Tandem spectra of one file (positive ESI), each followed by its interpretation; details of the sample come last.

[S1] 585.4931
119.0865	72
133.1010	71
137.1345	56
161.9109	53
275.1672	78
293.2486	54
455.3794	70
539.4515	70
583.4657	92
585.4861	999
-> The ion is C38H65O4+. This scan alone may not settle the call. Elutes at 13.3 min.

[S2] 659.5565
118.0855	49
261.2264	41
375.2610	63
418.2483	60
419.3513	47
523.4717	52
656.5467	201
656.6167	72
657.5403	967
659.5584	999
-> Best ion formula, uncertain: C42H75O5+. This scan alone may not settle the call. Elutes at 13.5 min.

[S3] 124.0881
78.0336	20	C5H4N+ (CH6N2 lost)
80.0461	17
84.0819	17	C5H10N+ (CN2 lost)
106.0734	17
124.0879	999	C6H10N3+ precursor
-> C6H10N3+; most likely C6H9N3 as [M+H]+. No structure assigned. Elutes at 13.5 min.
Chance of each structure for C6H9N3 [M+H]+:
- 4-methylpyridine-2,3-diamine, Cc1ccnc(N)c1N 0.37
- 2,3,4,7-tetrahydro-1H-pyrrolo[2,3-d]pyrimidine, c1cc2c([nH]1)NCNC2 0.05
- 3a,4,7,7a-tetrahydro-3H-imidazo[4,5-c]pyridine, C1=NCC2NC=NC2C1 0.05
- none of these 0.53

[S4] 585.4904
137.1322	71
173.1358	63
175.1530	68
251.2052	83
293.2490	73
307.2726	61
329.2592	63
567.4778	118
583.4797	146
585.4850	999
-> Best ion formula, uncertain: C38H65O4+. Elutes at 13.2 min.

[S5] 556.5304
252.2699	184	C17H34N+
264.2703	306	C18H34N+
265.2779	170
282.2789	167	C18H36NO+
284.2993	131	C18H38NO+
300.2966	141
536.5112	223
537.5071	153
538.5234	449	C34H68NO3+ (H2O lost)
556.5289	999	C34H70NO4+ precursor
-> Likely the lipid Cer 34:0;O3 (C34H69NO4, [M+H]+). Elutes at 13.3 min.

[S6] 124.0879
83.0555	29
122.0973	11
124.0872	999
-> The ion is C6H10N3+. This scan alone may not settle the call. Elutes at 13.5 min.

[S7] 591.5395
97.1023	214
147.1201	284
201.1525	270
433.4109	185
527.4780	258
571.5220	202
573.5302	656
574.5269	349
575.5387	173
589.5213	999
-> Best ion formula, uncertain: C38H71O4+. Elutes at 13.2 min.

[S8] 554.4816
76.0400	571	C2H6NO2+
83.0874	207	C6H11+
97.1003	173	C7H13+
135.1183	173	C10H15+
237.2257	384	C16H29O+
312.2560	999	C18H34NO3+
313.2574	289
330.2687	462	C18H36NO4+
536.5071	384
551.3435	163
-> Best ion formula, uncertain: C33H64NO5+. Elutes at 13.4 min.
Chance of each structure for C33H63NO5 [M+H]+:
- Topostin B-553, CCCCCCCCCCCCCC(CC(=O)NCC(=O)O)OC(=O)CCCCCCCCCCCC(C)C 0.15
- 2-(7-octadecanoyloxytridecanoylamino)acetic acid, CCCCCCCCCCCCCCCCCC(=O)OC(CCCCCC)CCCCCC(=O)NCC(=O)O 0.09
- 2-(8-heptadecanoyloxytetradecanoylamino)acetic acid, CCCCCCCCCCCCCCCCC(=O)OC(CCCCCC)CCCCCCC(=O)NCC(=O)O 0.06
- 2-(8-hexadecanoyloxypentadecanoylamino)acetic acid, CCCCCCCCCCCCCCCC(=O)OC(CCCCCCC)CCCCCCC(=O)NCC(=O)O 0.06
- 2-(7-henicosanoyloxydecanoylamino)acetic acid, CCCCCCCCCCCCCCCCCCCCC(=O)OC(CCC)CCCCCC(=O)NCC(=O)O 0.04
- none of these 0.60

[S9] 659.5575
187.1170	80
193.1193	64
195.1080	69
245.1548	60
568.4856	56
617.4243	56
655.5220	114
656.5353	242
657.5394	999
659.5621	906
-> Best ion formula, uncertain: C42H75O5+. This scan alone may not settle the call. Elutes at 13.4 min.

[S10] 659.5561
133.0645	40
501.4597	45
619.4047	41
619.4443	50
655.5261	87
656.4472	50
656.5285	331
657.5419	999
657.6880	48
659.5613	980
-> Best ion formula, uncertain: C42H75O5+. This scan alone may not settle the call. Elutes at 13.4 min.

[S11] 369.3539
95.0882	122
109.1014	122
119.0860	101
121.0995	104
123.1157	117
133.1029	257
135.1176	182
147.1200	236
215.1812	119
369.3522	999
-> Tentatively Cholesterol, CC(C)CCCC(C)C1CCC2C3CC=C4CC(O)CCC4(C)C3CCC12C or a related isomer (C27H46O, [M+H-H2O]+). Elutes at 13.2 min.

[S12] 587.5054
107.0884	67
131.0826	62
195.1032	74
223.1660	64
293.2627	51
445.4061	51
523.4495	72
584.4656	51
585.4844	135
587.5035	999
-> Best ion formula, uncertain: C38H67O4+. This scan alone may not settle the call. Elutes at 13.6 min.

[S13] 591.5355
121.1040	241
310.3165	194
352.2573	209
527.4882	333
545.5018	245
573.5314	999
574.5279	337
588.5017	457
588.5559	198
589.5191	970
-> Best ion formula, uncertain: C38H71O4+. Elutes at 13.3 min.

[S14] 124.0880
80.0506	18	C5H6N+ (CH4N2 lost)
84.0442	16
124.0885	999	C6H10N3+ precursor
-> C6H10N3+; most likely C6H9N3 as [M+H]+. No structure assigned. Elutes at 13.6 min.
Chance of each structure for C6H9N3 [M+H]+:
- benzene-1,3,5-triamine, Nc1cc(N)cc(N)c1 0.11
- benzene-1,2,4-triamine, Nc1ccc(N)c(N)c1 0.04
- 2-amino-4,6-dimethylpyrimidine, Cc1cc(C)nc(N)n1 0.03
- none of these 0.82

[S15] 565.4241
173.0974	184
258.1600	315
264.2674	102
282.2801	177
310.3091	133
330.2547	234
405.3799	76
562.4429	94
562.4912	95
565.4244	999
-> Tentative formulas, best first: C32H57N2O6+ 0.09. Elutes at 13.3 min.

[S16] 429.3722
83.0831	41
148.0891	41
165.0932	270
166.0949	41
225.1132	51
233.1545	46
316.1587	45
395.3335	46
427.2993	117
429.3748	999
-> The ion is C29H49O2+. This scan alone may not settle the call. Elutes at 13.5 min.

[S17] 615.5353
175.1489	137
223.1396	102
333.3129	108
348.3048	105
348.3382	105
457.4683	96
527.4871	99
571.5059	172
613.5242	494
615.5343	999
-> Best ion formula, uncertain: C40H71O4+. This scan alone may not settle the call. Elutes at 13.2 min.

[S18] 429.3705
165.0929	613	C10H13O2+
178.0905	137
179.1034	115
189.0300	140
189.1286	157	C13H17O+
191.1078	166	C12H15O2+
203.0999	106
359.3041	157
427.3075	189
429.3738	999	C29H49O2+ precursor
-> The ion is C29H49O2+. This scan alone may not settle the call. Elutes at 13.5 min.

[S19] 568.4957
76.0410	213	C2H6NO2+
233.2287	88	C17H29+
251.2396	138	C17H31O+
326.2719	999	C19H36NO3+
327.2778	144
344.2843	373	C19H38NO4+
345.2830	111
565.4542	113
566.4657	93
568.4965	249	C34H66NO5+ precursor
-> Tentatively CC(C)CCCCCCCCCCCC(=O)OC(CCCCCCCCCCCC(C)C)CC(=O)NCC(=O)O or a related isomer (C34H65NO5, [M+H]+). Likely class: Carboxylic acids and derivatives. Elutes at 13.7 min.
Chance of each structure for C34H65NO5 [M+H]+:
- CC(C)CCCCCCCCCCCC(=O)OC(CCCCCCCCCCCC(C)C)CC(=O)NCC(=O)O 0.54
- CCCCCCCCCCCCCCC(CC(=O)NCC(=O)O)OC(=O)CCCCCCCCCCCC(C)C 0.05
- none of these 0.41

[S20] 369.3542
83.0858	70	C6H11+
121.1011	67	C9H13+
133.0996	113
135.1184	82	C10H15+
147.1177	189	C11H15+
149.1328	60	C11H17+
161.1334	227	C12H17+
175.1500	80	C13H19+
243.2179	65
369.3542	999	C27H45+ precursor
-> Best ion formula, uncertain: C27H45+. Likely class: Steroids and steroid derivatives. Elutes at 13.2 min.
Chance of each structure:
- 5-beta-cholestan-3-beta,6-beta-diol, CC(C)CCCC(C)C1CCC2C3CC(O)C4CC(O)CCC4(C)C3CCC12C as [M+H-2H2O]+ 0.05
- Cholesterol, CC(C)CCCC(C)C1CCC2C3CC=C4CC(O)CCC4(C)C3CCC12C as [M+H-H2O]+ 0.04
- 5alpha-Hydroxycholesterol, CC(C)CCCC(C)C1CCC2C3CCC4(O)CC(O)CCC4(C)C3CCC12C as [M+H-2H2O]+ 0.03
- none of these 0.88

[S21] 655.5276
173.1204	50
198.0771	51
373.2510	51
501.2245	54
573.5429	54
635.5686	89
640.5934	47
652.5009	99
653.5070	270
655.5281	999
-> Best ion formula, uncertain: C37H71N2O7+. This scan alone may not settle the call. Elutes at 13.4 min.

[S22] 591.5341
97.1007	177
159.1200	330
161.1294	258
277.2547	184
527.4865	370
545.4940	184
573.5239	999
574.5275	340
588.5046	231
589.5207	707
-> Best ion formula, uncertain: C38H71O4+. Elutes at 13.3 min.

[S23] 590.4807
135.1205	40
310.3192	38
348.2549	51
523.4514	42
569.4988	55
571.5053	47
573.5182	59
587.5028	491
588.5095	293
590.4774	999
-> Best ion formula, uncertain: C36H64NO5+. This scan alone may not settle the call. Elutes at 13.7 min.

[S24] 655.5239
106.0493	118	C3H8NO3+
145.0621	107	C5H9N2O3+
248.1148	93	C10H18NO6+
251.2447	81
280.2658	186	C18H34NO+
308.2682	196
637.5107	120
653.4688	126
653.5355	80
655.5318	999	C37H71N2O7+ precursor
-> The ion is C37H71N2O7+. Likely class: Carboxylic acids and derivatives. This scan alone may not settle the call. Elutes at 13.2 min.

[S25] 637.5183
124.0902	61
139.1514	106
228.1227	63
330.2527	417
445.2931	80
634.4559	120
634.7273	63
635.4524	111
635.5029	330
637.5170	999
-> Best ion formula, uncertain: C40H70NaO4+. Another ion of the same compound would help confirm this. Elutes at 13.7 min.

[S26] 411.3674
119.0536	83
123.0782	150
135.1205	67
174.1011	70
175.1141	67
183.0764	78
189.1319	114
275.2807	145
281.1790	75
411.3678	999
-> Best ion formula, uncertain: C29H47O+. This scan alone may not settle the call. Elutes at 13.4 min.

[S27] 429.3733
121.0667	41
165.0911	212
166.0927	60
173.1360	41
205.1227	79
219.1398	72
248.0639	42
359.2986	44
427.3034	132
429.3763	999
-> Best ion formula, uncertain: C29H49O2+. Elutes at 13.6 min.

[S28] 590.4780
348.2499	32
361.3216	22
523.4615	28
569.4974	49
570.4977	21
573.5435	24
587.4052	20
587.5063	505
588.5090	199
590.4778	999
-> Best ion formula, uncertain: C34H65NNaO5+. Elutes at 13.7 min.

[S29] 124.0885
83.0616	23	C4H7N2+ (C2H3N lost)
87.8926	15
124.0878	999	C6H10N3+ precursor
-> Best ion formula, uncertain: C6H10N3+. This scan alone may not settle the call. Elutes at 13.6 min.

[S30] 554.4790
76.0398	132	C2H6NO2+
81.0674	123
219.2113	111	C16H27+
237.2182	226
312.2538	999	C18H34NO3+
313.2614	197
326.2709	130	C19H36NO3+
330.2668	801	C18H36NO4+
551.6266	159
554.4780	585	C33H64NO5+ precursor
-> Best ion formula, uncertain: C33H64NO5+. Elutes at 13.4 min.
Chance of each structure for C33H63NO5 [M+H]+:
- Topostin B-553, CCCCCCCCCCCCCC(CC(=O)NCC(=O)O)OC(=O)CCCCCCCCCCCC(C)C 0.20
- 2-(9-tetradecanoyloxyheptadecanoylamino)acetic acid, CCCCCCCCCCCCCC(=O)OC(CCCCCCCC)CCCCCCCC(=O)NCC(=O)O 0.03
- none of these 0.77

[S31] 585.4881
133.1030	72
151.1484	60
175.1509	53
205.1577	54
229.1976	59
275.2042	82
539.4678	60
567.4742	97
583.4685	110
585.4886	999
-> The ion is C38H65O4+. This scan alone may not settle the call. Elutes at 13.2 min.

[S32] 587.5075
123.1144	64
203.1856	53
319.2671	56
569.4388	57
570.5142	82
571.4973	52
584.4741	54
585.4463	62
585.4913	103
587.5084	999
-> Best ion formula, uncertain: C38H67O4+. This scan alone may not settle the call. Elutes at 13.6 min.

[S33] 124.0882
83.0604	41	C4H7N2+ (C2H3N lost)
96.0475	21
124.0890	999	C6H10N3+ precursor
-> The ion is C6H10N3+. This scan alone may not settle the call. Elutes at 13.4 min.

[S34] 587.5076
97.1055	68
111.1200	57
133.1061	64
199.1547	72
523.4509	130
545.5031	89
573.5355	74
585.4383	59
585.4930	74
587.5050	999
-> Best ion formula, uncertain: C38H67O4+. This scan alone may not settle the call. Elutes at 13.6 min.

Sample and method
Organism: Mus musculus
Acquired on: maXis
Study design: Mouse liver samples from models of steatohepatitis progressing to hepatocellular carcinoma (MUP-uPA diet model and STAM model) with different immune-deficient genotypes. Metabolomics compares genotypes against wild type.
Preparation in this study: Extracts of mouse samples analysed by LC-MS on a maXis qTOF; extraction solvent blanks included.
Sample: genotype: Cd8a knockout; model: MUP-uPA
Dataset: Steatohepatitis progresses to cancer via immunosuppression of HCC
